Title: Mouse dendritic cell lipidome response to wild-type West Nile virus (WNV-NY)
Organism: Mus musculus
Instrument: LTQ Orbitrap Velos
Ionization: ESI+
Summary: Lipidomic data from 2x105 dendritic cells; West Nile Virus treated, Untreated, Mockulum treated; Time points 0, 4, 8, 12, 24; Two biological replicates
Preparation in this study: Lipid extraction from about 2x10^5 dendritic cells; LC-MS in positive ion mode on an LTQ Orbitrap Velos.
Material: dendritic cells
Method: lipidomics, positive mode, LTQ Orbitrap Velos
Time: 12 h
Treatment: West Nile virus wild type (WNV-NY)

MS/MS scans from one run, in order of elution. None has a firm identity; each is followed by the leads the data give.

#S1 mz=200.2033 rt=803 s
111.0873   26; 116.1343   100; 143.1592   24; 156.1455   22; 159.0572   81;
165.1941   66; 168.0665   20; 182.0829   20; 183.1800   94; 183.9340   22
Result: Ion formula probably C12H26NO+. Much of the strong signal is not assigned to this ion.

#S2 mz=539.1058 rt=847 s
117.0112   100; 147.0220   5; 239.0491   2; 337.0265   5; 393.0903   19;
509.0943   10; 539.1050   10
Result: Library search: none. Ranked ion formulas (unconfirmed): C16H28O18P+ (score 0.10, explains 100%). Mass differences fit CH2O to 509.0943.

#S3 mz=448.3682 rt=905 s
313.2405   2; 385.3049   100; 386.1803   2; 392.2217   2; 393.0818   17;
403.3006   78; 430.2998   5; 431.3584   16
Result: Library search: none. Formula: undetermined.

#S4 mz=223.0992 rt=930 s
93.0710   8 "C7H9+"; 95.0866   30 "C7H11+"; 97.0657   11 "C6H9O+"; 107.0869   7 "C8H11+"; 109.1023   22 "C8H13+";
111.0816   8 "C7H11O+"; 121.1021   11 "C9H13+"; 123.1180   12 "C9H15+ loss of C3O4"; 135.1182   11 "C10H15+ loss of C2O4"; 149.0248   100 "C8H5O3+ loss of C4H10O";
149.1340   8; 153.0913   6 "C9H13O2+ loss of C3H2O2"; 159.0819   5 "C11H11O+ loss of CH2O2 + H2O"; 163.1497   14; 167.1077   7 "C10H15O2+ loss of C2O2";
187.1492   8; 205.1609   15; 205.1963   16
Result: Ion C12H15O4+, likely [M+H]+ of C12H14O4; structure open.
Ranked candidates for C12H14O4 [M+H]+: 0.26 Diethyl phthalate, CCOC(=O)c1ccccc1C(=O)OCC; 0.09 Monobutyl phthalate, CCCCOC(=O)c1ccccc1C(=O)O; 0.65 other

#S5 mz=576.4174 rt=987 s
121.0661   22 "C8H9O+"; 131.0714   5 "C6H11O3+"; 133.0874   100 "C6H13O3+"; 147.0820   10 "C10H11O+"; 149.0979   3;
163.1136   3; 165.0928   36 "C10H13O2+"; 167.1083   3; 177.1140   28 "C8H17O4+"; 191.1089   5 "C12H15O2+";
209.1194   16 "C12H17O3+"; 221.1409   5 "C10H21O5+"; 233.1925   38 "C16H25O+"; 259.2084   6 "C18H27O+"; 277.2193   73 "C18H29O2+";
321.2460   9; 447.2637   14 "C22H39O9+"; 559.3907   8 "C30H55O9+ loss of NH3"
Result: [M+NH4]+ of C30H54O9; best candidate, uncertain: Anapoe-X-114, CC(C)(C)CC(C)(C)c1ccc(OCCOCCOCCOCCOCCOCCOCCOCCO)cc1.
Ranked candidates for C30H54O9 [M+NH4]+: 0.61 Anapoe-X-114, CC(C)(C)CC(C)(C)c1ccc(OCCOCCOCCOCCOCCOCCOCCOCCO)cc1; 0.39 other

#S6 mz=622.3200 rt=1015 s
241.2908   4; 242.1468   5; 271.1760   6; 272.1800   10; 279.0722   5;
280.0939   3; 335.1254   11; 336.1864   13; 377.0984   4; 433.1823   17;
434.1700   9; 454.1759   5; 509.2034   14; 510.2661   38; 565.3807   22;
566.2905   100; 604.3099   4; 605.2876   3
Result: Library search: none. Ranked ion formulas (unconfirmed): C31H48N3O8S+ (score 0.13, explains 90%).

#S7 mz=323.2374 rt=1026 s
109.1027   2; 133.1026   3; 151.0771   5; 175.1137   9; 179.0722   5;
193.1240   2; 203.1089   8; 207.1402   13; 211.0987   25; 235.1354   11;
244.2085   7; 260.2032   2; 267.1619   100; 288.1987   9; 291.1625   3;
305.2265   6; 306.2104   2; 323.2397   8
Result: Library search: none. Ranked ion formulas (unconfirmed): C18H31N2O3+ (score 0.37, explains 63%).

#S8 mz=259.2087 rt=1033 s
105.0711   44 "C8H9+"; 117.0113   100; 117.0712   18 "C9H9+"; 131.0870   22 "C10H11+"; 133.1027   22 "C10H13+";
143.0871   54 "C11H11+"; 147.0222   48; 147.1185   21 "C11H15+"; 159.1187   85 "C12H15+"; 161.1343   14 "C12H17+ loss of C6H10O";
165.0330   29; 171.1187   23 "C13H15+ loss of C5H12O"; 173.1345   72 "C13H17+ loss of C5H10O"; 185.1344   42 "C14H17+ loss of C4H10O"; 199.1502   27 "C15H19+ loss of C3H8O";
229.0052   92; 241.1979   28 "C18H25+ loss of H2O"; 259.2089   60 "C18H27O+ (precursor)"
Result: Ion formula probably C18H27O+.

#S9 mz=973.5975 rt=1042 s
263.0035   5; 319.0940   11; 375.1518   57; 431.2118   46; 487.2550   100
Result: Ion C58H87O8P2+, likely [2M+H]+ of C29H43O4P; structure open. This ion alone may not settle the call.

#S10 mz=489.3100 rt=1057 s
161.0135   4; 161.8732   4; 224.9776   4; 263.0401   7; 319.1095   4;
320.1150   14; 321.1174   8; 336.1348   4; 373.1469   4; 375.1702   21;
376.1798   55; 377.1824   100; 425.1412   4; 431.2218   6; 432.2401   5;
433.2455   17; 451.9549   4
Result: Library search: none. Ranked ion formulas (unconfirmed): C25H45O9+ (score 0.35, explains 66%). Mass differences fit C4H8 to 433.2455.

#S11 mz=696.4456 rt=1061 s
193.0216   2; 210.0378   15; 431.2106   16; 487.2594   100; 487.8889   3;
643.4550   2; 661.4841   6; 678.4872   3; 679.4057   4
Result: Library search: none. Ranked ion formulas (unconfirmed): C34H67NO11P+ (score 0.08, explains 76%).

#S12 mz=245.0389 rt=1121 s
119.0870   1; 133.1028   2; 147.1187   2; 153.0717   4 "C12H9+ loss of C2HClO2"; 161.1345   2;
165.0719   5 "C13H9+ loss of CHClO2"; 175.1502   1; 181.0670   50 "C13H9O+ loss of CHClO"; 182.0747   32; 197.0622   3 "C13H9O2+ loss of CHCl";
199.0331   4 "C13H8Cl+ loss of CH2O2"; 201.0488   1; 209.0734   2; 217.0439   4 "C13H10ClO+ loss of CO"; 227.0284   8 "C14H8ClO+ loss of H2O";
245.0391   100 "C14H10ClO2+ (precursor)"
Result: Ion formula probably C14H10ClO2+.

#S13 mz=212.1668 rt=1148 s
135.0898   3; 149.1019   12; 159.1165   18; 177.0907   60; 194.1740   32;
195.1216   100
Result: Ion formula probably C12H22NO2+. A better scan would help confirm this. Much of the strong signal is not assigned to this ion.

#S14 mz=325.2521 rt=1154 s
95.0865   38 "C7H11+"; 97.1021   27 "C7H13+"; 109.1025   23 "C8H13+"; 111.1180   12 "C8H15+"; 123.1181   19 "C9H15+";
128.1084   15 "C7H14NO+"; 135.1179   22 "C10H15+"; 168.1036   14 "C9H14NO2+"; 207.2132   14 "C15H27+"; 213.1620   19 "C11H21N2O2+";
217.1974   17 "C16H25+"; 225.2236   18 "C15H29O+"; 235.2079   21 "C16H27O+ loss of C2H6N2O2"; 253.2189   38 "C16H29O2+ loss of C2H4N2O"; 262.2189   30 "C17H28NO+ loss of CH5NO2";
271.2296   100 "C16H31O3+ loss of C2H2N2"; 290.2143   15 "C18H28NO2+ loss of H2O + NH3"; 307.2654   14
Result: Ion formula probably C18H33N2O3+.

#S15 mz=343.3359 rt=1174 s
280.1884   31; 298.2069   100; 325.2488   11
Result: Ion formula probably C20H43N2O2+. Much of the strong signal is not assigned to this ion.
